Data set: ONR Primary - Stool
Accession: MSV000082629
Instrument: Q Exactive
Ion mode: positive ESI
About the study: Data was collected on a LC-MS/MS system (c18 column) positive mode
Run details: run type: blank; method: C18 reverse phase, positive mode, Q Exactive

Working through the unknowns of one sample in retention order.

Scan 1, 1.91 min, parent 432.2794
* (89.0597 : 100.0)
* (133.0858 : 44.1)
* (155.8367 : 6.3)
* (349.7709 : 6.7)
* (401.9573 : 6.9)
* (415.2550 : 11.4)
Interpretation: Likely Nonaethylene glycol, OCCOCCOCCOCCOCCOCCOCCOCCOCCO (C18H38O10, [M+NH4]+).
Ranked candidates for C18H38O10 [M+NH4]+: Nonaethylene glycol, OCCOCCOCCOCCOCCOCCOCCOCCOCCO: 0.85 | none of these: 0.15
Annotated peaks: m/z 415.2550 C18H39O10+ | m/z 133.0858 C6H13O3+ from *CCOCCOCCO | m/z 89.0597 C4H9O2+ from *CCOCCO

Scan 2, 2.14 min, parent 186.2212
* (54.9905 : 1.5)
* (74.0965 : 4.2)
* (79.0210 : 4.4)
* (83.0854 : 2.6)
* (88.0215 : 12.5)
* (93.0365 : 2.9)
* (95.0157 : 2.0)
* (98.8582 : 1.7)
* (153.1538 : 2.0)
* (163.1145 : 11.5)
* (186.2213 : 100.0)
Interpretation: Best ion formula, uncertain: C12H28N+.

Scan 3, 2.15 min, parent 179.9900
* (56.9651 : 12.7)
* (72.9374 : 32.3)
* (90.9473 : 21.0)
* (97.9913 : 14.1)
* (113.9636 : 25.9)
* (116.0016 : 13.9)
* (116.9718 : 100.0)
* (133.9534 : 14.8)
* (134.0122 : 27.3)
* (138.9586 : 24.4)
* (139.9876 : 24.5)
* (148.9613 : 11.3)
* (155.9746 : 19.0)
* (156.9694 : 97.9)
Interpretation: Reads as inorganic or metal-containing ion.

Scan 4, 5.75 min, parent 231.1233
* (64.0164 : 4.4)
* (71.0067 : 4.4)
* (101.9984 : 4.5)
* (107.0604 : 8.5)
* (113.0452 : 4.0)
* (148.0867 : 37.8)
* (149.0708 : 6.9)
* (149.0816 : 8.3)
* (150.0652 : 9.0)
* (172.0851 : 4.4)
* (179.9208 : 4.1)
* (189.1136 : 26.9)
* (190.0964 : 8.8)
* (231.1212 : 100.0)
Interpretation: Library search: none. Formula candidates: C12H15N4O+, score 0.75. If right, neutral C12H14N4O, [M+H]+. Under C12H15N4O+: main product ions: 189.1136 C10H13N4+, 150.0652 C7H8N3O+, 149.0816 C7H9N4+, 149.0708 C8H9N2O+, 148.0867 C8H10N3+, 107.0604 C6H7N2+. Neutral losses: C2H2O to 189.1136.

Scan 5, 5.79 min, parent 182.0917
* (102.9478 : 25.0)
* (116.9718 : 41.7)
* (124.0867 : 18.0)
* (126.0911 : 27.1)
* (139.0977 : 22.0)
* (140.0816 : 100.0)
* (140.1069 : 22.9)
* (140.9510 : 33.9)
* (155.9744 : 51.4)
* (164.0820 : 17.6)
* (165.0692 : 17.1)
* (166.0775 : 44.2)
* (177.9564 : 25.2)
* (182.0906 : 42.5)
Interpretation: Best ion formula, uncertain: C8H12N3O2+. This spectrum alone may not be enough to confirm it.

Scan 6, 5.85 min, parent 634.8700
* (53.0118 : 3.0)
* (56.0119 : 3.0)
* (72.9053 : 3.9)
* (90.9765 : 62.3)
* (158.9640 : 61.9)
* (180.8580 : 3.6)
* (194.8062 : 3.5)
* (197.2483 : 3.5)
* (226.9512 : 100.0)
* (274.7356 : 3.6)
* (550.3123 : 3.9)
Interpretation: Reads as inorganic or metal-containing ion.

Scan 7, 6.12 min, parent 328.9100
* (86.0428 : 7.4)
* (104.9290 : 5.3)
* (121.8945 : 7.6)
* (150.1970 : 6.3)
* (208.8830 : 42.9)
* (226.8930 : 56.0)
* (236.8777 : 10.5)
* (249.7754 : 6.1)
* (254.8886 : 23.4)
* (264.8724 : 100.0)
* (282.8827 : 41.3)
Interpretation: Reads as inorganic or metal-containing ion.

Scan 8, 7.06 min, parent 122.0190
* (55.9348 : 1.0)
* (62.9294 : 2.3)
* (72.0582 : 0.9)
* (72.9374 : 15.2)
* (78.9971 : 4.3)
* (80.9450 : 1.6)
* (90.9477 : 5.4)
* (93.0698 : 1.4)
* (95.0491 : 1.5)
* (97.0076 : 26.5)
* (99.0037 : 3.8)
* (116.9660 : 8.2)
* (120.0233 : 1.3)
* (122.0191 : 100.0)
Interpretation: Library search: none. No confident formula.
